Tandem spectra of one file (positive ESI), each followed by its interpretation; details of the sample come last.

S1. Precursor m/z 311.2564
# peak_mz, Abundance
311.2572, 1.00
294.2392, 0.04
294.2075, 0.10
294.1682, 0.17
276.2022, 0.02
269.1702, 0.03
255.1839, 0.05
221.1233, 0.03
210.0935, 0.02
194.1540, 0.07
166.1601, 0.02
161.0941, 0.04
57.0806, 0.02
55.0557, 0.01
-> Ion formula probably C17H36NaO3+. Another ion of the same compound would help confirm this. Elutes at 141 s.

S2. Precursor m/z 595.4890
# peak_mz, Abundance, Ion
578.4796, 0.12, 
577.5146, 0.03, 
577.4863, 1.00, C36H65O5+
560.4722, 0.55, 
559.4716, 0.70, C36H63O4+
542.4576, 0.14, 
537.3026, 0.05, 
535.3661, 0.04, 
535.2977, 0.10, 
535.1945, 0.09, 
534.3622, 0.05, 
522.3538, 0.04, 
508.4060, 0.04, 
508.3751, 0.07, 
479.1419, 0.03, 
463.3642, 0.15, 
448.3898, 0.05, 
437.3540, 0.03, 
435.3455, 0.11, C27H47O4+
429.3665, 0.06, 
419.3600, 0.05, 
405.3618, 0.04, 
405.3493, 0.05, 
391.3548, 0.11, 
357.2528, 0.04, 
316.2114, 0.04, 
316.1985, 0.09, 
295.2315, 0.04, 
279.2343, 0.08, 
279.2186, 0.09, C14H31O5+
185.0752, 0.07, 
184.0724, 0.22, C9H12O4+•
95.0850, 0.03, 
-> C36H67O6+; most likely C36H66O6 as [M+H]+. No structure assigned. Confidence 0.87. Elutes at 127 s.

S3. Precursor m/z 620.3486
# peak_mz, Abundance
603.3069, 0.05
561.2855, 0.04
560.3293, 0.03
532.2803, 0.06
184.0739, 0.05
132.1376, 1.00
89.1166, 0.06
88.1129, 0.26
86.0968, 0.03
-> Low-mass fragments fit 132.1376 C7H18NO+, 88.1129 C5H14N+. No confident formula. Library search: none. Elutes at 127 s.

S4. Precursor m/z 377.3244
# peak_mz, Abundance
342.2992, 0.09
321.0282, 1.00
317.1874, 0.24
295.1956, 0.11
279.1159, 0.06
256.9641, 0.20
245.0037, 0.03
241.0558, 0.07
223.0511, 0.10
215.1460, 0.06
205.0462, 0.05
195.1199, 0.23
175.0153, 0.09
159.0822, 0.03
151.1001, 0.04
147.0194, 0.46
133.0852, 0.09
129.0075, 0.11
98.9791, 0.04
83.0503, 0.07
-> Ion formula probably C21H45O5+. Elutes at 128 s.

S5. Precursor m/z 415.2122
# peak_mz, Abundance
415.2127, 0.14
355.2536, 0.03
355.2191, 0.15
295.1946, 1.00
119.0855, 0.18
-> Low-mass fragments fit 119.0855 C9H11+. Formula candidates: C25H27N4O2+ 0.36. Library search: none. Elutes at 131 s.

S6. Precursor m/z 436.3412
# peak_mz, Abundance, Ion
436.3455, 1.00, precursor
419.3213, 0.18, 
391.2842, 0.69, C24H39O4+
299.2563, 0.12, 
281.2505, 0.13, 
281.2356, 0.06, 
167.0354, 0.13, 
149.0377, 0.08, 
149.0229, 0.49, C8H5O3+
97.0684, 0.05, 
71.0852, 0.06, C5H11+
-> Ion formula probably C26H46NO4+. This spectrum alone may not be enough to confirm it. Confidence 0.66. Elutes at 141 s.

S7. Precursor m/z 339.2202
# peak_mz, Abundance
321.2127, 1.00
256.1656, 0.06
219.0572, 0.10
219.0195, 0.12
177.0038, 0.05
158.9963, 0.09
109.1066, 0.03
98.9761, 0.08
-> Reads as metal adduct ion. Confidence 0.65. Elutes at 141 s.

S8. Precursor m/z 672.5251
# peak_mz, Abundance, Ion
672.5264, 1.00, precursor
655.4918, 0.02, 
613.3502, 0.04, 
612.4641, 0.01, 
552.4404, 0.03, C33H60O6+•
551.4449, 0.01, 
489.3565, 0.03, 
459.2778, 0.21, C20H43O11+
415.2571, 0.01, 
371.2294, 0.01, 
296.1968, 0.01, 
295.1960, 0.02, 
221.1368, 0.01, 
184.0722, 0.01, 
177.1113, 0.03, C8H17O4+
133.0854, 0.05, C6H13O3+
89.0603, 0.02, C4H9O2+
-> C34H74NO11+; most likely C34H70O11 as [M+NH4]+. No structure assigned. Likely class: Organooxygen compounds. Confidence 0.86. Elutes at 135 s.
Possible structures for C34H70O11 [M+NH4]+ (probability): CCCCCCCCCCCCCCOCCOCCOCCOCCOCCOCCOCCOCCOCCOCCO (35%); CCCCCCCCCCCCC(C)OCCOCCOCCOCCOCCOCCOCCOCCOCCOCCO (in silico) (5%); other (60%)

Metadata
Method: positive mode
Run type: pooled QC
Study: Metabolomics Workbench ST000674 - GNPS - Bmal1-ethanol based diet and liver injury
Tags: Metabolomics Workbench, ST000674, MS analysis
